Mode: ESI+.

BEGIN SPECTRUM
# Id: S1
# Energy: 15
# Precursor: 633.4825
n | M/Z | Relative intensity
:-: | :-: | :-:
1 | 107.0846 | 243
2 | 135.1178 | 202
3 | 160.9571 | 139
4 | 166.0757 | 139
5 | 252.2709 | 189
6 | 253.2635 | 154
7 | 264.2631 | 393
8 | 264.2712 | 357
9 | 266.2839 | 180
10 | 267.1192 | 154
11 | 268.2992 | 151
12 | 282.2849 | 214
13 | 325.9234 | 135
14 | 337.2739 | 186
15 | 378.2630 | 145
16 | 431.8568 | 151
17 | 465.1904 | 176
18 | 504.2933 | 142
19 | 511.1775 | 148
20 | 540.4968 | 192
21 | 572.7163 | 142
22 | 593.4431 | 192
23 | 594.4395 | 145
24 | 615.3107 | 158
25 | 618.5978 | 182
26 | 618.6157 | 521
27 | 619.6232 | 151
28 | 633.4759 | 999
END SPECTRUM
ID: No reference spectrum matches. Formula: undetermined. Retention 861 s.

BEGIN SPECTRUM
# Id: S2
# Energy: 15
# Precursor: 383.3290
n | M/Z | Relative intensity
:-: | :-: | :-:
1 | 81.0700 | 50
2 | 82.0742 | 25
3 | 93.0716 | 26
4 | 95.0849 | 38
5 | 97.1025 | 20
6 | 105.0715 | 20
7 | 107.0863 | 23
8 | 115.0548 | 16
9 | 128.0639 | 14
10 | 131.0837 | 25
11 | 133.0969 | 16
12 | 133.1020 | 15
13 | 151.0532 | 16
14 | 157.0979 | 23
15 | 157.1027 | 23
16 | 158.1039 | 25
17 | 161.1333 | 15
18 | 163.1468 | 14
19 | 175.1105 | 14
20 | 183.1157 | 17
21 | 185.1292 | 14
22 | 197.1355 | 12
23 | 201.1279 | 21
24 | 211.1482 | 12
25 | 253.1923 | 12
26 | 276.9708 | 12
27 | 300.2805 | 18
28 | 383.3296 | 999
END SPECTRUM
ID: Main product ions: 131.0837 C10H11+, 95.0849 C7H11+, 81.0700 C6H9+. Ion formula probably C27H43O+. Estimated probability 0.85. Retention 860 s.
Structure candidates for C27H46O3 [M+H-2H2O]+, most likely first: cholest-5-ene-3beta,7alpha,26-triol, CC(CO)CCCC(C)C1CCC2C3C(O)C=C4CC(O)CCC4(C)C3CCC12C 0.06; 7alpha,25-dihydroxycholesterol, CC(CCCC(C)(C)O)C1CCC2C3C(O)C=C4CC(O)CCC4(C)C3CCC12C 0.05; 4beta,7alpha-dihydroxycholesterol, CC(C)CCCC(C)C1CCC2C3C(O)C=C4C(O)C(O)CCC4(C)C3CCC12C 0.04; (22R,7alpha)-dihydroxycholesterol, CC(C)CCC(O)C(C)C1CCC2C3C(O)C=C4CC(O)CCC4(C)C3CCC12C 0.04; none of these 0.81

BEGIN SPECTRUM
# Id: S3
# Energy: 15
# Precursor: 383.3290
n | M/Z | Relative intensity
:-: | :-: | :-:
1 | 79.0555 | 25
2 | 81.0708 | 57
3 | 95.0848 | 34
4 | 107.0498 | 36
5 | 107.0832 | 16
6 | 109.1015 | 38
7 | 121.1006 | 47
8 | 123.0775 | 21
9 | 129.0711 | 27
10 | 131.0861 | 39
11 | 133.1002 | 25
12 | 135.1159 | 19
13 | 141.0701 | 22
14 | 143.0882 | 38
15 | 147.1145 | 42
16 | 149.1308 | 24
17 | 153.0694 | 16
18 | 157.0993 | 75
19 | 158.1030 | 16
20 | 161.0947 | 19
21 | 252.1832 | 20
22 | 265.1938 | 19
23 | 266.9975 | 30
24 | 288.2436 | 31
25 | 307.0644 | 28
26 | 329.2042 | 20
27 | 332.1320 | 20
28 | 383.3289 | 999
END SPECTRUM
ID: Ion formula probably C27H43O+. Estimated probability 0.85. Retention 859 s.
Structure candidates, most likely first: 7alpha,25-dihydroxycholesterol, CC(CCCC(C)(C)O)C1CCC2C3C(O)C=C4CC(O)CCC4(C)C3CCC12C as [M+H-2H2O]+ 0.06; alfacalcidol, C=C1C(=CC=C2CCCC3(C)C2CCC3C(C)CCCC(C)C)CC(O)CC1O as [M+H-H2O]+ 0.05; none of these 0.89

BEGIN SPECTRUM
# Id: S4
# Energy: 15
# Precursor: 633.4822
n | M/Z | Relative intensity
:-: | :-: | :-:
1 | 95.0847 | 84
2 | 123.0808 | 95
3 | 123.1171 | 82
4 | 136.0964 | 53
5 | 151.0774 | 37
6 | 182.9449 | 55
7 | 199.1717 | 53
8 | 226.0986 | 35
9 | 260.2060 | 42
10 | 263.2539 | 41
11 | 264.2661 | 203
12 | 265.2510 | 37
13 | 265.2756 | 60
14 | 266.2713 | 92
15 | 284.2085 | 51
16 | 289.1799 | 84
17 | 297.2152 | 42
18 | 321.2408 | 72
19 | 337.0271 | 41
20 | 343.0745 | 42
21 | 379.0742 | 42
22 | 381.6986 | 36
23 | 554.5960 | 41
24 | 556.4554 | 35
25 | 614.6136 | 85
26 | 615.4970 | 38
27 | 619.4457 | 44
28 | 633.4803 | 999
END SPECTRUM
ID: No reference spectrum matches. Tentative formulas, best first: C37H65N2O6+, score 0.08. Retention 857 s.

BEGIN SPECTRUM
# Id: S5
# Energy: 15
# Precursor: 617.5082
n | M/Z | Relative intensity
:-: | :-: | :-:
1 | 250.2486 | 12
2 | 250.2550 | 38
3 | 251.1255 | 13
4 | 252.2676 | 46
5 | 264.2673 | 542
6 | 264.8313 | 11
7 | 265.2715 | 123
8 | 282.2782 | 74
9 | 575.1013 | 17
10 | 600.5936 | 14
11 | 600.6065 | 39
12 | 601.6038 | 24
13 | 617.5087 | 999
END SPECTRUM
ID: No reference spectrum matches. Tentative formulas, best first: C34H69N2O7+, score 0.09. Retention 858 s.

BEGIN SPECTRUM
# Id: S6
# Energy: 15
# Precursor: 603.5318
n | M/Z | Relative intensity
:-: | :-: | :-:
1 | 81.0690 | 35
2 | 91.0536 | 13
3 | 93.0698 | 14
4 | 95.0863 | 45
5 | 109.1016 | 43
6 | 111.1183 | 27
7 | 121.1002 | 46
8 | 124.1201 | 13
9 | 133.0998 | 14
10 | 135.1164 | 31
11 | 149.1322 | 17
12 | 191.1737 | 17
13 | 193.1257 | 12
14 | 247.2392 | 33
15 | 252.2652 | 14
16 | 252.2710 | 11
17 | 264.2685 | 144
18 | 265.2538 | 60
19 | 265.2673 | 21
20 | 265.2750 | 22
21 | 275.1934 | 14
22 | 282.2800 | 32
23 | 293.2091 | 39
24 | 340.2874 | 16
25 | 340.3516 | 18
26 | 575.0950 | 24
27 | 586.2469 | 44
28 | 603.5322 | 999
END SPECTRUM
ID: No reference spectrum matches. Tentative formulas, best first: C34H71N2O6+, score 0.12. Retention 859 s.

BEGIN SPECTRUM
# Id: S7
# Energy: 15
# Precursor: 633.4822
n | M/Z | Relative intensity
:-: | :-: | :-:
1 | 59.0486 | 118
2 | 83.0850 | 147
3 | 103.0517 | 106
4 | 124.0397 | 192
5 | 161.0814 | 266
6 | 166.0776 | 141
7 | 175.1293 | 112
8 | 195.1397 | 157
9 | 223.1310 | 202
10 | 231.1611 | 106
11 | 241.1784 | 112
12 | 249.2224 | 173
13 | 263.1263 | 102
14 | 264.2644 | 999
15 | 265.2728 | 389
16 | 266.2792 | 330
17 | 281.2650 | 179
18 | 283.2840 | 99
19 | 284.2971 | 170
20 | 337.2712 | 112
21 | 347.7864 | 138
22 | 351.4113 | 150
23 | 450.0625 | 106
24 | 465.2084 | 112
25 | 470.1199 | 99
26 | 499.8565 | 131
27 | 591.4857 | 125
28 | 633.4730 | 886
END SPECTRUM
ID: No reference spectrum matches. Formula: undetermined. Retention 858 s.

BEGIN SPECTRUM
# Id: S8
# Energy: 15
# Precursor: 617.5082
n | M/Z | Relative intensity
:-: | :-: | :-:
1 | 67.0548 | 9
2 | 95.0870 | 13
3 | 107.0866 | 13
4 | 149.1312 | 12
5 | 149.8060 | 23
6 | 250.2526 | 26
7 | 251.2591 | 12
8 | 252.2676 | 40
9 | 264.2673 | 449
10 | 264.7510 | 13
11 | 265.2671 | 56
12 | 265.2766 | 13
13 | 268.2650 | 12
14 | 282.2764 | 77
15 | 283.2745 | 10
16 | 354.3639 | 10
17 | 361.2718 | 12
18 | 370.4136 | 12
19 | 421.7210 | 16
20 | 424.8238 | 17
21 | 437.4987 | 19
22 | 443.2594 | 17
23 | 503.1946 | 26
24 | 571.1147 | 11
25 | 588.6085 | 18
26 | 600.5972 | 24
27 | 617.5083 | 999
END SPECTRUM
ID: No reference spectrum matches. Tentative formulas, best first: C34H69N2O7+, score 0.43. Retention 862 s.

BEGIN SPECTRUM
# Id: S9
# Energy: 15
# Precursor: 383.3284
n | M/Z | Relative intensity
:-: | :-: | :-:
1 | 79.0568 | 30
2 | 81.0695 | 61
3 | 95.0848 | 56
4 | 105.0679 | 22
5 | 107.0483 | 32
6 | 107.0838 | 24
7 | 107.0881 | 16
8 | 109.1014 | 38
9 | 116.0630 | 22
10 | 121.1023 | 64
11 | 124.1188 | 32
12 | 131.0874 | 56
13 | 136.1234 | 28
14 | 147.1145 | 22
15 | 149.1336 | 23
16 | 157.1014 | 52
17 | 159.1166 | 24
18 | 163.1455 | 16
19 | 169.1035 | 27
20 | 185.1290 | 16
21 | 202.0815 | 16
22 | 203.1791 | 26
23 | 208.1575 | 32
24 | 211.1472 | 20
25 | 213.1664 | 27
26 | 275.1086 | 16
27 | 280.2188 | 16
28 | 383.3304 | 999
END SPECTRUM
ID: Ion formula probably C27H43O+. Estimated probability 0.66. Retention 862 s.

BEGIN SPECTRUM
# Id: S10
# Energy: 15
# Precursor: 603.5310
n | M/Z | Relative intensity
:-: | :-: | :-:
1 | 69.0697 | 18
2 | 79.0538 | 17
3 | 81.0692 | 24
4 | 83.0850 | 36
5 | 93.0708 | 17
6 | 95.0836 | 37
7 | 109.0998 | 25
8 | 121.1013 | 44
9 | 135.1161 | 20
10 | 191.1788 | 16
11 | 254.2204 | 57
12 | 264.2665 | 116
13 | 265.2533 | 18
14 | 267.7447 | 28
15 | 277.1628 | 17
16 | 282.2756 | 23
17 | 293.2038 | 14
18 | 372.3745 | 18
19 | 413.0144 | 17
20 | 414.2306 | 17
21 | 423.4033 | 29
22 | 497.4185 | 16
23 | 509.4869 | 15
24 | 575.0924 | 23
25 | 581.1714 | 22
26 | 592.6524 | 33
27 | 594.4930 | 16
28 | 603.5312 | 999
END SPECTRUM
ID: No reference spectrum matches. Tentative formulas, best first: C34H71N2O6+, score 0.22. Retention 862 s.

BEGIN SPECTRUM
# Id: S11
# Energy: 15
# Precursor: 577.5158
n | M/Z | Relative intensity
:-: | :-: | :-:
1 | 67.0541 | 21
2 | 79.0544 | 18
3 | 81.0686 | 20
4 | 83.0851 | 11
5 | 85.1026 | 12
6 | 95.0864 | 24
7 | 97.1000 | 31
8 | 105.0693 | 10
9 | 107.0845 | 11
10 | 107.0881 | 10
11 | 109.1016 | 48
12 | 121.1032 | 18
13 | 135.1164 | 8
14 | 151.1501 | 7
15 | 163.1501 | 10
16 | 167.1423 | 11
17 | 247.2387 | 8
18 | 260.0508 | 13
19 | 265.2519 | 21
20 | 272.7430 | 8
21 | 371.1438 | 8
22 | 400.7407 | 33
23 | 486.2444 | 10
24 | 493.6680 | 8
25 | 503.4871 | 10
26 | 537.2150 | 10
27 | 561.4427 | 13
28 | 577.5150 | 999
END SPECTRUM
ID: Fragment formulas: 109.1016 C8H13+, 97.1000 C7H13+, 95.0864 C7H11+. Ion formula probably C37H69O4+. Estimated probability 0.57. Retention 862 s.

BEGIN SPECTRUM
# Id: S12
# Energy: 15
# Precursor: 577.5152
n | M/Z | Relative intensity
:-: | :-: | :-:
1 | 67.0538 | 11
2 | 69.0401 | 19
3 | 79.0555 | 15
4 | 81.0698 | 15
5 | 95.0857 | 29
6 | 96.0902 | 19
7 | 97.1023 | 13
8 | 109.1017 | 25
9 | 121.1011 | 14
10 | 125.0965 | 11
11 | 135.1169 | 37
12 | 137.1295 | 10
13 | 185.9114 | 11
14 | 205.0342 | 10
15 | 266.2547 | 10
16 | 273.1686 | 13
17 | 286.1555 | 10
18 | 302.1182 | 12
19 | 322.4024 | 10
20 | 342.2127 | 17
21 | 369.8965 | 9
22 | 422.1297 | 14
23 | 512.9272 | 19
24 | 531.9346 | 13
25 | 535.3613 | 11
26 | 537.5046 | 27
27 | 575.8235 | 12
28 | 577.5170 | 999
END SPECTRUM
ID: Ion formula probably C37H69O4+. A better scan would help confirm this. Retention 858 s.

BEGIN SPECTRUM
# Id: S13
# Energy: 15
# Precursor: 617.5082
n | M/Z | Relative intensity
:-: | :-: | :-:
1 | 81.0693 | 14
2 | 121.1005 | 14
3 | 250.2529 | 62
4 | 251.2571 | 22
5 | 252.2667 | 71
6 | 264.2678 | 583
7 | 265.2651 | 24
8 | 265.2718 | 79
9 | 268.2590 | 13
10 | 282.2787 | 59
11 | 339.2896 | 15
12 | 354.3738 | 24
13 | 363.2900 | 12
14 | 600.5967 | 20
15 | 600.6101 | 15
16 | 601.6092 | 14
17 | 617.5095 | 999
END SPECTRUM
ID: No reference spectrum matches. Tentative formulas, best first: C34H69N2O7+, score 0.17. Retention 857 s.

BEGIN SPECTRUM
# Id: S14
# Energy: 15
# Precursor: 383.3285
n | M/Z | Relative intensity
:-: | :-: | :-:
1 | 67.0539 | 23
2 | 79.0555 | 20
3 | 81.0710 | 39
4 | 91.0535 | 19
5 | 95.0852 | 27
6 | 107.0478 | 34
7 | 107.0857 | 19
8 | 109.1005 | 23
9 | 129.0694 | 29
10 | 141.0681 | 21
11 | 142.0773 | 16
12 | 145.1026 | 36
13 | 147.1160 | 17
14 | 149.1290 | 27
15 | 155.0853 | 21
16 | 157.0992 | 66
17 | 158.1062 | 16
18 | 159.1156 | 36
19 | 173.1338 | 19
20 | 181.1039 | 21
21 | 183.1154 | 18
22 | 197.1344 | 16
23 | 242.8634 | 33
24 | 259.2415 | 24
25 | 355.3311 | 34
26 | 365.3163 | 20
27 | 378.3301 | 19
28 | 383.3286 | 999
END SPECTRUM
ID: Ion formula probably C27H43O+. Estimated probability 0.85. Retention 857 s.
Structure candidates, most likely first: 7alpha,25-dihydroxycholesterol, CC(CCCC(C)(C)O)C1CCC2C3C(O)C=C4CC(O)CCC4(C)C3CCC12C as [M+H-2H2O]+ 0.09; cholest-5-ene-3beta,7alpha,26-triol, CC(CO)CCCC(C)C1CCC2C3C(O)C=C4CC(O)CCC4(C)C3CCC12C as [M+H-2H2O]+ 0.05; alfacalcidol, C=C1C(=CC=C2CCCC3(C)C2CCC3C(C)CCCC(C)C)CC(O)CC1O as [M+H-H2O]+ 0.05; 4beta,7alpha-dihydroxycholesterol, CC(C)CCCC(C)C1CCC2C3C(O)C=C4C(O)C(O)CCC4(C)C3CCC12C as [M+H-2H2O]+ 0.04; none of these 0.77

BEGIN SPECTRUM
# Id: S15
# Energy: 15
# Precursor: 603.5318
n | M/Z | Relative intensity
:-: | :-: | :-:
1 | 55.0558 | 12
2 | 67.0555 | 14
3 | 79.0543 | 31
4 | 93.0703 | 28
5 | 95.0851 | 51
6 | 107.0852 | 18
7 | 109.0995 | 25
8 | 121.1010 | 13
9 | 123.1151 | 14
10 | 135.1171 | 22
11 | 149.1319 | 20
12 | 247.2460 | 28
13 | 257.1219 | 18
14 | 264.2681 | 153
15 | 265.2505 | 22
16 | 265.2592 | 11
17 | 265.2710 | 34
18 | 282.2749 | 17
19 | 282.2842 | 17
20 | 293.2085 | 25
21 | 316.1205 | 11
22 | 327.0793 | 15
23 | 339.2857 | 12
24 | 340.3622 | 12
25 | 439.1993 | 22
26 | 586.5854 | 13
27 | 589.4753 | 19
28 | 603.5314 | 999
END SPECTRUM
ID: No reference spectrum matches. Tentative formulas, best first: C34H71N2O6+, score 0.11. Retention 859 s.

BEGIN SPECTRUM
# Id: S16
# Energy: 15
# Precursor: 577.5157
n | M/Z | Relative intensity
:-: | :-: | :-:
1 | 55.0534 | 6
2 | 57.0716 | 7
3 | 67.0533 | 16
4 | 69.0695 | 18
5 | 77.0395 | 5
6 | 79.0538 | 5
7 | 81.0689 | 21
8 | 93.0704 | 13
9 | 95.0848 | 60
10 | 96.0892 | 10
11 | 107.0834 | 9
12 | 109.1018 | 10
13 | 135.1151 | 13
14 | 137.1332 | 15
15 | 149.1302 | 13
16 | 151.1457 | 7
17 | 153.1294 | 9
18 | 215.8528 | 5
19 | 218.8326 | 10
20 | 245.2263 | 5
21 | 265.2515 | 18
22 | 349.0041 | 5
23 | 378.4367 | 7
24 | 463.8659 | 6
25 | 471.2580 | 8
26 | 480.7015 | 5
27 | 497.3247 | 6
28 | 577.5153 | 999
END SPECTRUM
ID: Ion formula probably C37H69O4+. Estimated probability 0.88. Retention 857 s.

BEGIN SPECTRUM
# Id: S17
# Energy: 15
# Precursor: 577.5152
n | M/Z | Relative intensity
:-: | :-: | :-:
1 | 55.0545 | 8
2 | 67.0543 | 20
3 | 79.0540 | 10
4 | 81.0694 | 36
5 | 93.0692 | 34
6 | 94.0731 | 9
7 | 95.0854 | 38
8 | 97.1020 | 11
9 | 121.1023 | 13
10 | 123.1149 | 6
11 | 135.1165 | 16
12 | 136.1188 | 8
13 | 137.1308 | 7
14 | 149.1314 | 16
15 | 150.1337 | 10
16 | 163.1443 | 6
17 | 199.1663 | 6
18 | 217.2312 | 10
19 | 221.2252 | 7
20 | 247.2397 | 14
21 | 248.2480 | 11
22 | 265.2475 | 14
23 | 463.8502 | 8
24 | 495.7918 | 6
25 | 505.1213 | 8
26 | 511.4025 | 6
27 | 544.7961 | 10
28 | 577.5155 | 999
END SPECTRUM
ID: Assigned ions: 95.0854 C7H11+, 93.0692 C7H9+, 81.0694 C6H9+. Ion formula probably C37H69O4+. Estimated probability 0.55. Retention 859 s.

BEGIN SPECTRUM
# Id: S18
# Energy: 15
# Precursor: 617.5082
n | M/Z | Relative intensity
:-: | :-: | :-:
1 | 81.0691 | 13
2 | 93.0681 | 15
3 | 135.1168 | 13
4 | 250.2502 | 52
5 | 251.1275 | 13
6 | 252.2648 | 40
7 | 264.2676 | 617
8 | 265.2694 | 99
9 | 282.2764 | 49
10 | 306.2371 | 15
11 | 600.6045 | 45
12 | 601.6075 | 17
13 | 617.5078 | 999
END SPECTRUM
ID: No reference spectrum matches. Tentative formulas, best first: C34H69N2O7+, score 0.40. Retention 859 s.

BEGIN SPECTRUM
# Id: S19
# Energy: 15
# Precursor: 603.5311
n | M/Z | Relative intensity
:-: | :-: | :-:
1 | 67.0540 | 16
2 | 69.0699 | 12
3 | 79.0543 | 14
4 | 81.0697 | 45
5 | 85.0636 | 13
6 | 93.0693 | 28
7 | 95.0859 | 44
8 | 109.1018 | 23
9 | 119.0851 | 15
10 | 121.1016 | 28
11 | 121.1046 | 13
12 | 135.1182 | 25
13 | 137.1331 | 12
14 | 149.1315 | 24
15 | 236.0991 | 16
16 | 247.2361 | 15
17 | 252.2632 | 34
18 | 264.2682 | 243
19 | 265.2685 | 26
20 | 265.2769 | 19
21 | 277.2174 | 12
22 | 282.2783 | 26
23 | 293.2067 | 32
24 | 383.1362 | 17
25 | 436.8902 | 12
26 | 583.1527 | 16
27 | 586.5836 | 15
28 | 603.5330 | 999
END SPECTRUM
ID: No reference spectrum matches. Tentative formulas, best first: C34H71N2O6+, score 0.24. Retention 857 s.

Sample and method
Acquired on: Waters SYNAPT G2-S
